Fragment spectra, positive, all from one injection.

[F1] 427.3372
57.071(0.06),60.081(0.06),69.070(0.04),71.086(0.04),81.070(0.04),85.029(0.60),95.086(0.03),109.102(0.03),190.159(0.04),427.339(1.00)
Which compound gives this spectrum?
Low-mass fragments fit 95.086 C7H11+, 85.029 C4H5O2+, 81.070 C6H9+, 71.086 C5H11+, 69.070 C5H9+, 60.081 C3H10N+, 57.071 C4H9+.

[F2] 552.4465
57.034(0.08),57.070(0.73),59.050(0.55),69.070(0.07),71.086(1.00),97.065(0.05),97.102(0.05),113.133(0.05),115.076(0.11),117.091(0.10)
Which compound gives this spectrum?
Tentative formulas, best first: C29H62NO8+ (92% of fragment height). The first would be C29H58O8 as [M+NH4]+. Under C29H62NO8+: fragments: 117.091 C6H13O2+, 115.076 C6H11O2+, 113.133 C8H17+, 97.102 C7H13+, 97.065 C6H9O+, 71.086 C5H11+, 69.070 C5H9+, 59.050 C3H7O+, 57.070 C4H9+, 57.034 C3H5O+.

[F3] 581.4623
55.055(0.02),57.034(0.08) C3H5O+,57.070(0.75) C4H9+,59.050(0.88) C3H7O+,69.070(0.04) C5H9+,71.086(1.00) C5H11+,83.086(0.04),97.102(0.04) C7H13+,113.133(0.03),117.091(0.10) C6H13O2+
What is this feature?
Best ion formula, uncertain: C31H65O9+. Another ion of the same compound would help confirm this.

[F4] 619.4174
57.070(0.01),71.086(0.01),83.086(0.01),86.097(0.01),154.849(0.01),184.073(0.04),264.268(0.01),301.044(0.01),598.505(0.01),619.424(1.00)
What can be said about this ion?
Low-mass fragments fit 86.097 C5H12N+, 83.086 C6H11+, 71.086 C5H11+, 57.070 C4H9+.

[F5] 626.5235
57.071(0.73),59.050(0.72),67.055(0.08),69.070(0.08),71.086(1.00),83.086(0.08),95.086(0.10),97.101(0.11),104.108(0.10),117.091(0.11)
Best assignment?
Low-mass fragments fit 117.091 C6H13O2+, 104.108 C5H14NO+, 97.101 C7H13+, 95.086 C7H11+, 83.086 C6H11+, 71.086 C5H11+, 69.070 C5H9+, 67.055 C5H7+, 59.050 C3H7O+, 57.071 C4H9+.

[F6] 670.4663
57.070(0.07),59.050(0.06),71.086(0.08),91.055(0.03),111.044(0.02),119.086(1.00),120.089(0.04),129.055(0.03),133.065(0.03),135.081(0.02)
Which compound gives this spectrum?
Low-mass fragments fit 119.086 C9H11+, 71.086 C5H11+, 59.050 C3H7O+, 57.070 C4H9+.

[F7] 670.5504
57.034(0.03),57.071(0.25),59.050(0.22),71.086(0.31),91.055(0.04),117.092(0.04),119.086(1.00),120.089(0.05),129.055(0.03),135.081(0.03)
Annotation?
Low-mass fragments fit 119.086 C9H11+, 71.086 C5H11+, 59.050 C3H7O+, 57.071 C4H9+.

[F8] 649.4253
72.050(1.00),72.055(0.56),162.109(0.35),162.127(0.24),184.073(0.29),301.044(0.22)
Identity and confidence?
Best ion formula, uncertain: C32H66KO10+. Another ion of the same compound would help confirm this.

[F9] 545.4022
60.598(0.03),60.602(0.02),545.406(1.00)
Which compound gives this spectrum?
Composition C28H58NaO8+; not identified further. Another ion of the same compound would help confirm this.

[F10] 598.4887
57.034(0.07) C3H5O+,57.070(0.75) C4H9+,59.050(0.76) C3H7O+,69.070(0.04),71.086(1.00) C5H11+,83.086(0.02),97.102(0.04),101.097(0.02),113.133(0.04) C8H17+,117.091(0.13) C6H13O2+
Annotation?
Likely formula C31H64O9 ([M+NH4]+, ion C31H68NO9+). Class: Organooxygen compounds.

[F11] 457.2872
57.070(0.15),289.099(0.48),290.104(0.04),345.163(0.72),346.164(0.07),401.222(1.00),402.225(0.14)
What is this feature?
Best ion formula, uncertain: C28H42O3P+.

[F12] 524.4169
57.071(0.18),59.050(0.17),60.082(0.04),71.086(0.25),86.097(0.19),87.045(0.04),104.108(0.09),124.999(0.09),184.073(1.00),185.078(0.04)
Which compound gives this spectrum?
Low-mass fragments fit 104.108 C5H14NO+, 86.097 C5H12N+, 71.086 C5H11+, 59.050 C3H7O+, 57.071 C4H9+.

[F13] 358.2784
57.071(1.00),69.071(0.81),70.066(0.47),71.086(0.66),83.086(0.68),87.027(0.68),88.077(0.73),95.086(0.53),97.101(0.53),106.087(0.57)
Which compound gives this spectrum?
Tentative formulas, best first: C20H40NO2S+ (91% of fragment height). The first would be C20H39NO2S as [M+H]+. Under C20H40NO2S+: fragments: 106.087 C4H12NO2+, 97.101 C7H13+, 95.086 C7H11+, 88.077 C4H10NO+, 87.027 C4H7S+, 83.086 C6H11+, 71.086 C5H11+, 70.066 C4H8N+, 69.071 C5H9+, 57.071 C4H9+.

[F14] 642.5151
57.034(0.07) C3H5O+,57.070(0.75) C4H9+,59.050(0.69) C3H7O+,69.070(0.04) C5H9+,71.086(1.00) C5H11+,83.086(0.03),89.060(0.06) C4H9O2+,97.102(0.04) C7H13+,113.133(0.04) C8H17+,117.091(0.14) C6H13O2+
Identity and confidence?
Likely formula C33H68O10 ([M+NH4]+, ion C33H72NO10+). Class: Organooxygen compounds.
Ranked candidates for C33H68O10 [M+NH4]+: 0.15 CCCCCCCCOCC(C)OCC(C)OCC(C)OCC(C)OCC(C)OCC(C)OCC(C)OCCOCCO (in silico); 0.85 not listed

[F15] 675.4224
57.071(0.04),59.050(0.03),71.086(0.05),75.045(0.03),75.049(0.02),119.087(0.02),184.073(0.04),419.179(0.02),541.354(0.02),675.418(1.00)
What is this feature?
Low-mass fragments fit 75.045 C3H7O2+, 71.086 C5H11+, 59.050 C3H7O+, 57.071 C4H9+.

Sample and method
Species named by the depositors: Rattus norvegicus
MS platform: Thermo Q Exactive HF-X Orbitrap
Preparation in this study: Cells washed with PBS, quenched in methanol, extracted with methanol:water 4:1 by freeze-thaw, reconstituted in methanol:water 7:3. HSS T3 reversed-phase UPLC, Q Exactive HF-X, positive and negative ESI, full scan m/z 75-1000 with data-dependent MS2.
Method: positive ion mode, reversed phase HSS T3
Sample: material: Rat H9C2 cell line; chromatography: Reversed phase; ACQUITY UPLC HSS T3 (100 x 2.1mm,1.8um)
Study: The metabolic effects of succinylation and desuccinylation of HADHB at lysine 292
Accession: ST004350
